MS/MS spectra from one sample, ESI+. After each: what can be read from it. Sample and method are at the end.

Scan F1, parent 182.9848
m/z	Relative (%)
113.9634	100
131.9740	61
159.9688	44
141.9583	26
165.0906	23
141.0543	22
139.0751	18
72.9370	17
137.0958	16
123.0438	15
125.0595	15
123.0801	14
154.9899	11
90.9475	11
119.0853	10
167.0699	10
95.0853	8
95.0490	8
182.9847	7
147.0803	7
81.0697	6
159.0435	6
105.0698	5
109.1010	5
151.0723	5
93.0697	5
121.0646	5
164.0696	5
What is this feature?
Likely iron adduct ion: FeC5H7N2O2+. This scan alone may not settle the call. (p = 0.92). Observed at 3.0 min.

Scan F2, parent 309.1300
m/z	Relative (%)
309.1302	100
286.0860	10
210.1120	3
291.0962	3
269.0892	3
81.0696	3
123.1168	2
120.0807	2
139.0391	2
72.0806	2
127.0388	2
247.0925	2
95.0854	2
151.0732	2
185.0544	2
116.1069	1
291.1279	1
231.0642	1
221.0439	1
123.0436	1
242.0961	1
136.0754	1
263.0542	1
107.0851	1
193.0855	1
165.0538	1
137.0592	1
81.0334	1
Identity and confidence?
Small ions: 139.0391 C7H7O3+, 136.0754 C8H10NO+, 127.0388 C6H7O3+, 123.1168 C9H15+, 123.0436 C7H7O2+, 116.1069 C6H14NO+, 107.0851 C8H11+, 95.0854 C7H11+, 81.0696 C6H9+, 81.0334 C5H5O+, 72.0806 C4H10N+. Observed at 3.0 min.

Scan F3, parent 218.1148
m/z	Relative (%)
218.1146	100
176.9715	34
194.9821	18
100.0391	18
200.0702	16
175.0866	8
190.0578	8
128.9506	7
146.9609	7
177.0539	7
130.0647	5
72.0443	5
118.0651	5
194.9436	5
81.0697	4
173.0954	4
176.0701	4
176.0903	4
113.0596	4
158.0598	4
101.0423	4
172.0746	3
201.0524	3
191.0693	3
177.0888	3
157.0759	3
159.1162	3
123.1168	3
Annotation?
Ion formula C11H17NNaO2+; adduct and structure open. Another ion of the same compound would help confirm this. Observed at 3.0 min.

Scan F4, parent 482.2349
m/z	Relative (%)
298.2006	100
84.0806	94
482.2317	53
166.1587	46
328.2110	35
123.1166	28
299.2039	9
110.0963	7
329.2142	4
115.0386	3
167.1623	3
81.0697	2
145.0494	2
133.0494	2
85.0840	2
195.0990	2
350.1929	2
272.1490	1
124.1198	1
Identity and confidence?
Candidate ion formulas, none certain: C22H37NNaO9+ (84% of fragment height). The first would be C22H37NO9 as [M+Na]+. Under C22H37NNaO9+: peaks explained: 328.2110 C17H30NO5+, 298.2006 C16H28NO4+, 166.1587 C11H20N+, 123.1166 C9H15+, 110.0963 C7H12N+, 84.0806 C5H10N+. Observed at 3.0 min.

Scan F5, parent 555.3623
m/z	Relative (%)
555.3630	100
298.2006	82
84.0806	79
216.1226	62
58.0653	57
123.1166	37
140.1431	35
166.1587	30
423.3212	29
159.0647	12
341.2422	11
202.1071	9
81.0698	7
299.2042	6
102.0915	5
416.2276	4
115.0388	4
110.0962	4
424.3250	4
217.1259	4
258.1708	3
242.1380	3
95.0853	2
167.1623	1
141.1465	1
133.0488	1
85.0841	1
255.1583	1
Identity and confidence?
C29H51N2O8+; most likely C29H50N2O8 as [M+H]+. No structure assigned. (p = 0.90). Observed at 3.0 min.
Assigned peaks: m/z 58.0653 C3H8N+; m/z 81.0698 C6H9+; m/z 84.0806 C5H10N+; m/z 102.0915 C5H12NO+; m/z 110.0962 C7H12N+; m/z 115.0388 C5H7O3+; m/z 123.1166 C9H15+; m/z 140.1431 C9H18N+; m/z 159.0647 C7H11O4+; m/z 166.1587 C11H20N+; m/z 202.1071 C9H16NO4+; m/z 216.1226 C10H18NO4+; m/z 298.2006 C16H28NO4+; m/z 341.2422 C18H33N2O4+; m/z 416.2276 C20H34NO8+; m/z 423.3212 C24H43N2O4+; m/z 555.3630 precursor

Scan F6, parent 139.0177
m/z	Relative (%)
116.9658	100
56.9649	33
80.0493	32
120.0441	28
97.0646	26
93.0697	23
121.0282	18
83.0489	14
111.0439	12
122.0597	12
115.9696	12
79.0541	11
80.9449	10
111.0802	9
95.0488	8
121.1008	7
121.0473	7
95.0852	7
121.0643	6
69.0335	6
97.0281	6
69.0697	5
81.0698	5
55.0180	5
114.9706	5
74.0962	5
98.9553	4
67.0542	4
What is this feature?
Unknown. Observed at 3.1 min.

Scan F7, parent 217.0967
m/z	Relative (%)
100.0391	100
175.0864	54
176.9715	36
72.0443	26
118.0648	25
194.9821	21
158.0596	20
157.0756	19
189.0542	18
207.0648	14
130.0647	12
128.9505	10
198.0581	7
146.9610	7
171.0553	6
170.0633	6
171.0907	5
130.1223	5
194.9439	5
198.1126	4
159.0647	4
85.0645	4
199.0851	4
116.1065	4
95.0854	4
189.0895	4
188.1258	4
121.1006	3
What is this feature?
Tentatively N-Acetyl-beta-oxotryptamine, CC(=O)NCC(=O)c1c[nH]c2ccccc12 (C12H12N2O2, [M+H]+). Class: Indoles and derivatives. (p = 0.68). Observed at 3.1 min.
Assigned peaks: m/z 72.0443 C3H6NO+; m/z 100.0391 C4H6NO2+; m/z 118.0648 C8H8N+ loss of C4H5NO2; m/z 130.0647 C9H8N+ loss of C3H5NO2; m/z 157.0756 C10H9N2+ loss of C2H4O2; m/z 158.0596 C10H8NO+ loss of C2H5NO; m/z 171.0553 C10H7N2O+ loss of C2H6O; m/z 171.0907 C11H11N2+ loss of CH2O2; m/z 175.0864 C10H11N2O+ loss of C2H2O
Possible structures for C12H12N2O2 [M+H]+ (probability): N-Acetyl-beta-oxotryptamine, CC(=O)NCC(=O)c1c[nH]c2ccccc12, p=68%; N-[(1S)-1-(1H-indol-3-yl)-2-oxoethyl]acetamide, CC(=O)NC(C=O)c1c[nH]c2ccccc12, p=4%; something else, p=28%

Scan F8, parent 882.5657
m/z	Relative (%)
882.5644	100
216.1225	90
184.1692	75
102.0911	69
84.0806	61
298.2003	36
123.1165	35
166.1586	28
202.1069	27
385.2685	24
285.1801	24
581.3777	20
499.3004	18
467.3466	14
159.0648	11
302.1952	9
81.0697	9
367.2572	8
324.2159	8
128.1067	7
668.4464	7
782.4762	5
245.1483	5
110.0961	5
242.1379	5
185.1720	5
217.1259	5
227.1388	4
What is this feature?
Small ions: 166.1586 C11H20N+, 159.0648 C7H11O4+, 128.1067 C7H14NO+, 123.1165 C9H15+, 110.0961 C7H12N+, 102.0911 C5H12NO+, 84.0806 C5H10N+, 81.0697 C6H9+. Observed at 3.1 min.

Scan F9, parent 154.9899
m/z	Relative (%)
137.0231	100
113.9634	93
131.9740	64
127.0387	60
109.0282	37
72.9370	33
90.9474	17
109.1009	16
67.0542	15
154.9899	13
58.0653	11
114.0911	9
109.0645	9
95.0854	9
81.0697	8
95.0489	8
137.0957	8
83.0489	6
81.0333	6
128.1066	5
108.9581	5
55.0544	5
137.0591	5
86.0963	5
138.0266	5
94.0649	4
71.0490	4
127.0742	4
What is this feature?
Likely iron adduct ion: FeC4H7N2O+. (p = 0.93). Observed at 3.1 min.

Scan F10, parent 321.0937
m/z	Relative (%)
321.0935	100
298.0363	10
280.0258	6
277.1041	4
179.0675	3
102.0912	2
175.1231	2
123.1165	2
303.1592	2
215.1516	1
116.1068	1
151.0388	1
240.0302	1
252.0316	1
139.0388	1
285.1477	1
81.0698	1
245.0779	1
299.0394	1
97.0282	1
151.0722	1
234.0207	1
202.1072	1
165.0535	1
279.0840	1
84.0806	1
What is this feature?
Ion formula probably C14H18NaO7+. Observed at 3.1 min.

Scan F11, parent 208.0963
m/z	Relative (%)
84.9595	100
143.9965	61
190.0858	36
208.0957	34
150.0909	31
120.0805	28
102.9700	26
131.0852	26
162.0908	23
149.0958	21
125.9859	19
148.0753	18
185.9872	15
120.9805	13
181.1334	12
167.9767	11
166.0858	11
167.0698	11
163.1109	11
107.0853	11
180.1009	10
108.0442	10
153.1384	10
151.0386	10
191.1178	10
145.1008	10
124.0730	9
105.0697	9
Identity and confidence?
Ion formula C11H14NO3+; adduct and structure open. Some main peaks are unassigned, so the spectrum may be mixed. Observed at 3.1 min.

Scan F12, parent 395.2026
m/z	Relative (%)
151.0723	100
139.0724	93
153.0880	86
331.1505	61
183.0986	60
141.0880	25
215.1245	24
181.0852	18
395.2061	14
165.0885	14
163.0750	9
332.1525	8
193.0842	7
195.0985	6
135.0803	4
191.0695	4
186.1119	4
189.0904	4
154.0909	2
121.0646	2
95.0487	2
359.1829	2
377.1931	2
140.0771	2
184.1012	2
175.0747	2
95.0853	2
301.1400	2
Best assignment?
Candidate ion formulas, none certain: C19H32NaO7+ (90% of fragment height). Observed at 3.1 min.

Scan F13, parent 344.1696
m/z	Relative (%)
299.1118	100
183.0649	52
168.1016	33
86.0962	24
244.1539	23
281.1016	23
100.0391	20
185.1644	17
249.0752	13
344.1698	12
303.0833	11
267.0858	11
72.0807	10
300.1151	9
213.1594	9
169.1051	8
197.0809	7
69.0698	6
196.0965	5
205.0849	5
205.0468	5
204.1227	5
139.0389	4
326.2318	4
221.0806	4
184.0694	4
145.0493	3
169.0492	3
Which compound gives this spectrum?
Ion formula probably C16H26NO7+. (p = 0.62). Observed at 3.1 min.
Assigned peaks: m/z 69.0698 C5H9+; m/z 139.0389 C7H7O3+; m/z 168.1016 C9H14NO2+; m/z 183.0649 C9H11O4+; m/z 196.0965 C10H14NO3+; m/z 197.0809 C10H13O4+; m/z 204.1227 C9H18NO4+; m/z 244.1539 C12H22NO4+; m/z 249.0752 C13H13O5+ loss of C3H13NO2; m/z 267.0858 C13H15O6+ loss of C3H11NO; m/z 281.1016 C14H17O6+ loss of C2H9NO; m/z 299.1118 C14H19O7+ loss of C2H7N; m/z 344.1698 precursor

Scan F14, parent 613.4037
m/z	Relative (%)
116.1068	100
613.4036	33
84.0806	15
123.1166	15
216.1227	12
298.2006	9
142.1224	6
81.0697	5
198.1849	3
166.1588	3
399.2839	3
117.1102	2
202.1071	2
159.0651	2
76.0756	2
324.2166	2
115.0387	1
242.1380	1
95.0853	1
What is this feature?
Ion formula probably C32H57N2O9+. (p = 0.78). Observed at 3.2 min.
Assigned peaks: m/z 81.0697 C6H9+; m/z 84.0806 C5H10N+; m/z 116.1068 C6H14NO+; m/z 123.1166 C9H15+; m/z 142.1224 C8H16NO+; m/z 216.1227 C10H18NO4+; m/z 298.2006 C16H28NO4+; m/z 613.4036 precursor

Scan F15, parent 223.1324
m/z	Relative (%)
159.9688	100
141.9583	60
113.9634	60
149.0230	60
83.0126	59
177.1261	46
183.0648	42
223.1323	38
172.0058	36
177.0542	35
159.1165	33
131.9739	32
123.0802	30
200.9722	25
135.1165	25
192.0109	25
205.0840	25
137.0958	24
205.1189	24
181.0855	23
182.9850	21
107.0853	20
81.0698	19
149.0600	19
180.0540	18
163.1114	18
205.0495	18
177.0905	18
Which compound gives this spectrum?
C13H19O3+; most likely C13H18O3 as [M+H]+. No structure assigned. Observed at 3.2 min.

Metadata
Sample origin: Alternaria
Mass spectrometer: Q Exactive
Preparation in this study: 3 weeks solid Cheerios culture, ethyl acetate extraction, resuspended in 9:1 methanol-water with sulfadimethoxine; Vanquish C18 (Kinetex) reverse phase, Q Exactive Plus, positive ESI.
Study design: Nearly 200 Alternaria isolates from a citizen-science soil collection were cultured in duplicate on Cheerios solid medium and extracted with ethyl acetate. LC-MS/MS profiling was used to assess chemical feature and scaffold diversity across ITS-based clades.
Run details: method: C18 reverse phase, positive ESI, Q Exactive; material: fungal culture extract; time: 3 weeks; extract: ethyl acetate
Title: Chemical and Genetic Fungal Diversity
Keywords: LCMS, ALTERNARIA
